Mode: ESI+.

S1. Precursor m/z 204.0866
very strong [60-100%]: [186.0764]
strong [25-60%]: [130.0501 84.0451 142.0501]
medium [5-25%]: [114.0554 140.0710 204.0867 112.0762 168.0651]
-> Losses from the precursor: H2O to 186.0764, CH2O2 + H2O to 140.0710. C8H14NO5+; most likely C8H13NO5 as [M+H]+. No structure assigned. Likely class: Carboxylic acids and derivatives. RT 0.3 min.

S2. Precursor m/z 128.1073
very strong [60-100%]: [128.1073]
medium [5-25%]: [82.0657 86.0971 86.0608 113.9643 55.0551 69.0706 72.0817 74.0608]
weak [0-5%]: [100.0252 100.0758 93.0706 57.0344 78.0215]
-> Losses from the precursor: C2H4 to 100.0758, C2H2O to 86.0971, C3H6 to 86.0608, C2H6O to 82.0657. Best ion formula, uncertain: C7H14NO+. RT 0.3 min.
Chance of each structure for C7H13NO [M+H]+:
0.05 N-(2-methylprop-1-enyl)propanamide, CCC(=O)NC=C(C)C
0.05 N-but-3-enylpropanamide, C=CCCNC(=O)CC
0.90 other

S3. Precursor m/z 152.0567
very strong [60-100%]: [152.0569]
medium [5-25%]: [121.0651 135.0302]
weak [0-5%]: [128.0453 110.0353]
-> Losses from the precursor: NH3 to 135.0302. Ion formula C5H6N5O+; adduct and structure open. RT 0.4 min.

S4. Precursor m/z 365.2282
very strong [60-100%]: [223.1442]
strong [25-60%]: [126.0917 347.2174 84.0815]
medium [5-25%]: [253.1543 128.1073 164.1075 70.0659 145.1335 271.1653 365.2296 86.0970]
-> Losses from the precursor: H2O to 347.2174. Best ion formula, uncertain: C16H33N2O7+. RT 0.4 min.

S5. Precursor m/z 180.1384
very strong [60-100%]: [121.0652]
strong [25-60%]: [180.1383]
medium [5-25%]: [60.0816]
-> Losses from the precursor: C3H9N to 121.0652. [M]+ of C11H18NO, probably Candicine, C[N+](C)(C)CCc1ccc(O)cc1. RT 0.4 min.
Chance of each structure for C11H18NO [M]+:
0.88 Candicine, C[N+](C)(C)CCc1ccc(O)cc1
0.12 other

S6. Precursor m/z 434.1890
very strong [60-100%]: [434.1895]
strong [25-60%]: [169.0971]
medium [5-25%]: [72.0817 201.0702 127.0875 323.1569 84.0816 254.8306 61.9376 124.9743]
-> Best ion formula, uncertain: C17H32N5O4S2+. RT 0.4 min.

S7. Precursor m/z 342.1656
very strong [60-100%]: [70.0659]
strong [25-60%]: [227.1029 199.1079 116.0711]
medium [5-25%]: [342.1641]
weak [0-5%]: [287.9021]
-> Likely Pro-Glu-Pro, O=C(O)CCC(NC(=O)C1CCCN1)C(=O)N1CCCC1C(=O)O or a close isomer (C15H23N3O6, [M+H]+). Likely class: Polypeptides. RT 0.4 min.
Chance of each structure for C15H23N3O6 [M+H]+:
0.72 Pro-Glu-Pro, O=C(O)CCC(NC(=O)C1CCCN1)C(=O)N1CCCC1C(=O)O
0.28 other

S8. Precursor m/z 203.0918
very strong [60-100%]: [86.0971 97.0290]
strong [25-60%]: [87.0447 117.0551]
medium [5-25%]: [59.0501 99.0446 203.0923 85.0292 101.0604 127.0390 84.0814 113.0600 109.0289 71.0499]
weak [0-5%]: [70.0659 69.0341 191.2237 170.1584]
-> Fragments with one fitting formula: 117.0551 C5H9O3+, 97.0290 C5H5O2+, 87.0447 C4H7O2+. RT 0.4 min.

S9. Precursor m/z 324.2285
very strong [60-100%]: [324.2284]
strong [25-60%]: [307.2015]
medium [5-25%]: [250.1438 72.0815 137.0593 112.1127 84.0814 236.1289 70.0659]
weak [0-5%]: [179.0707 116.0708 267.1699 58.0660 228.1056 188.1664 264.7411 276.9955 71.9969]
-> Losses from the precursor: NH3 to 307.2015. C17H30N3O3+; most likely C17H29N3O3 as [M+H]+. No structure assigned. RT 0.4 min.
Chance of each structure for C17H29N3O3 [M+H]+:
0.08 COc1cc(CCC(=O)NCCCCNCCCN)ccc1O (in silico)
0.06 COc1cc(CCC(=O)NCCCNCCCCN)ccc1O (in silico)
0.03 COc1ccc(CCC(=O)NCCCNCCCCN)cc1O (in silico)
0.83 other

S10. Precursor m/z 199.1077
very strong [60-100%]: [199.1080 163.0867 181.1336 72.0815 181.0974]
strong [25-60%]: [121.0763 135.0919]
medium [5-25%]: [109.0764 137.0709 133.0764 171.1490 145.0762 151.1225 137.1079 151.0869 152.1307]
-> Losses from the precursor: H2O to 181.0974, 2 H2O to 163.0867, CH2O2 + H2O to 135.0919. C9H15N2O3+; most likely C9H14N2O3 as [M+H]+. No structure assigned. RT 0.4 min.
Chance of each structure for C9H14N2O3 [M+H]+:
0.33 2-Methyl-3-(2',3',4'-trihydroxybutyl)pyrazine, Cc1nccnc1CC(O)C(O)CO
0.04 4-(6-methylpyrazin-2-yl)butane-1,2,3-triol, Cc1cncc(CC(O)C(O)CO)n1
0.63 other

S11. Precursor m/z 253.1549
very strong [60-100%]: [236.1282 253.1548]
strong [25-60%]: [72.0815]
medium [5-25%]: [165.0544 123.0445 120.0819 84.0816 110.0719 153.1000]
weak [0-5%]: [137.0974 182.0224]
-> Losses from the precursor: NH3 to 236.1282. [M+H]+ of C13H20N2O3, probably N-(4-aminobutyl)-3-(3,4-dihydroxyphenyl)propanimidic acid, NCCCCNC(=O)CCc1ccc(O)c(O)c1. Likely class: Phenols. RT 0.5 min.
Chance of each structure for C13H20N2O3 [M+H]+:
0.76 N-(4-aminobutyl)-3-(3,4-dihydroxyphenyl)propanimidic acid, NCCCCNC(=O)CCc1ccc(O)c(O)c1
0.24 other

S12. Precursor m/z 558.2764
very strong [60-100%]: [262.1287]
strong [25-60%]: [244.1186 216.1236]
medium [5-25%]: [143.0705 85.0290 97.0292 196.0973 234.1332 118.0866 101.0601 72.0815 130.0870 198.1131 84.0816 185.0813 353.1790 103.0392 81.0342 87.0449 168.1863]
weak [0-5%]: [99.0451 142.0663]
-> C23H44NO14+; most likely C23H43NO14 as [M+H]+. No structure assigned. RT 0.5 min.

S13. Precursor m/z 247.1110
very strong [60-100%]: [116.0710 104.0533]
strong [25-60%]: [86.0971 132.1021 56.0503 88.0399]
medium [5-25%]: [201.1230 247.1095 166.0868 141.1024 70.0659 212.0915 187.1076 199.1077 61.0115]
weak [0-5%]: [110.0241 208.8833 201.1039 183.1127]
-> Tentatively Methionylproline, CSCCC(N)C(=O)N1CCCC1C(=O)O or a related isomer (C10H18N2O3S, [M+H]+). Likely class: Carboxylic acids and derivatives. RT 0.6 min.
Chance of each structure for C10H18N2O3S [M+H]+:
0.69 Methionylproline, CSCCC(N)C(=O)N1CCCC1C(=O)O
0.31 other

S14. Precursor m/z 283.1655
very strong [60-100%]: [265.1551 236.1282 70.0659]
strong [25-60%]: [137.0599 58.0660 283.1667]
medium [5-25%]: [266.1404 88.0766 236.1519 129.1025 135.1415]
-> Losses from the precursor: NH3 to 266.1404, H2O to 265.1551. C14H23N2O4+; most likely C14H22N2O4 as [M+H]+. No structure assigned. RT 0.6 min.
Chance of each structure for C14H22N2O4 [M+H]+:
0.17 COc1cc(CCC(=O)NCC(O)CCN)ccc1O (in silico)
0.83 other

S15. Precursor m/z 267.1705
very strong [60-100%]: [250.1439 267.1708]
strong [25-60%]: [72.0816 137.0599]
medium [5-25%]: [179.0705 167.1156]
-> Losses from the precursor: NH3 to 250.1439. [M+H]+ of C14H22N2O3, probably COc1cc(CCC(=O)NCCCCN)ccc1O. Likely class: Phenols. RT 0.8 min.
Chance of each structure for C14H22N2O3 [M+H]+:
0.76 COc1cc(CCC(=O)NCCCCN)ccc1O
0.24 other

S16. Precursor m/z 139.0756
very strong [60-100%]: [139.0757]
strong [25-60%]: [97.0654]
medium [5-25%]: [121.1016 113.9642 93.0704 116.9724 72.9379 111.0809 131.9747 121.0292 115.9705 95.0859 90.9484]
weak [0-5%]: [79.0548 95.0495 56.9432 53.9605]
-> Losses from the precursor: CO to 111.0809, C2H2O to 97.0654, CO2 to 95.0859, CH2O2 to 93.0704. Ion formula C8H11O2+; adduct and structure open. RT 0.8 min.

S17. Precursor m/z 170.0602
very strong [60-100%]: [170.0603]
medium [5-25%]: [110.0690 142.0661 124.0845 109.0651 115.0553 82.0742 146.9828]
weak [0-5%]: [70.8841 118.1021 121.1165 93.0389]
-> Losses from the precursor: CO to 142.0661. Best ion formula, uncertain: C11H8NO+. RT 1.6 min.

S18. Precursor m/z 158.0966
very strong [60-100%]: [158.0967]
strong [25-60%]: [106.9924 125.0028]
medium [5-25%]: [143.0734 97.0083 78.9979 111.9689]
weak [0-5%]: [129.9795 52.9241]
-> Ion formula C11H12N+; adduct and structure open. Possibly formed in the source. RT 1.7 min.

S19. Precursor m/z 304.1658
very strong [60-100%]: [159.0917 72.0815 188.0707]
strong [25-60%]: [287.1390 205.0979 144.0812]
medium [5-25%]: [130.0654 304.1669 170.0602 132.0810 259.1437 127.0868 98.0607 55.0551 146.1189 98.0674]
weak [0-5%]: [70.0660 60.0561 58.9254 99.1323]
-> Losses from the precursor: NH3 to 287.1390. Likely Val-trp, CC(C)C(N)C(=O)NC(Cc1c[nH]c2ccccc12)C(=O)O or a close isomer (C16H21N3O3, [M+H]+). Likely class: Carboxylic acids and derivatives. RT 2.2 min.
Chance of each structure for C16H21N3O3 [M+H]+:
0.74 Val-trp, CC(C)C(N)C(=O)NC(Cc1c[nH]c2ccccc12)C(=O)O
0.04 tryptophylvaline, CC(C)C(NC(=O)C(N)Cc1c[nH]c2ccccc12)C(=O)O
0.03 2-(2-aminopentanoylamino)-3-(1H-indol-3-yl)propanoic acid, CCCC(N)C(=O)NC(Cc1c[nH]c2ccccc12)C(=O)O
0.19 other

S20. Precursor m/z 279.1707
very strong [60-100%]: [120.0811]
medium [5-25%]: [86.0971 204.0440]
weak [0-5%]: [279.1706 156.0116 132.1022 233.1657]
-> Tentatively H-Phe-Leu-OH, CC(C)CC(NC(=O)C(N)Cc1ccccc1)C(=O)O or a related isomer (C15H22N2O3, [M+H]+). Likely class: Carboxylic acids and derivatives. RT 2.4 min.

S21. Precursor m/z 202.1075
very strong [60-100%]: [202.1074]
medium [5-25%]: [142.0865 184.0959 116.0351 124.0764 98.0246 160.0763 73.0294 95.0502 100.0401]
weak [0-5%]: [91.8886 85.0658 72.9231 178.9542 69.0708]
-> Losses from the precursor: C2H4O2 to 142.0865. Tentatively pantothenic acid, CC(C)(CO)C(O)C(=O)NCCC(=O)O or a related isomer (C9H17NO5, [M+H-H2O]+). Likely class: Organooxygen compounds. RT 2.4 min.
Chance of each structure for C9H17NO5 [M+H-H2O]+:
0.43 pantothenic acid, CC(C)(CO)C(O)C(=O)NCCC(=O)O
0.57 other

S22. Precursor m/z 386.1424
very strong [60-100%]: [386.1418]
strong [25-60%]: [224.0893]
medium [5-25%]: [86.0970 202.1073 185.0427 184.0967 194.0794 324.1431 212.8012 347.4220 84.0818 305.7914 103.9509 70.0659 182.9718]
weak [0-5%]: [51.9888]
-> Losses from the precursor: C6H10O5 to 224.0893. C15H25NNaO9+; most likely C15H25NO9 as [M+Na]+. No structure assigned. RT 2.4 min.

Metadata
Species: Homo sapiens
MS platform: Q Exactive
Study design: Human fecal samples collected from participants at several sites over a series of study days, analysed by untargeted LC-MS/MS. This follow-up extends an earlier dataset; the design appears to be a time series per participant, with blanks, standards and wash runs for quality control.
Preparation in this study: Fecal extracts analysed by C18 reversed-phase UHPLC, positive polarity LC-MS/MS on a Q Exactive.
Sample: material: feces; time: day 01; method: C18 RP-UHPLC, positive LC-MS/MS, Q Exactive
Data set: SEED - Hyperbaric Follow-Up Nov 2020
Tags: human, fecal
MassIVE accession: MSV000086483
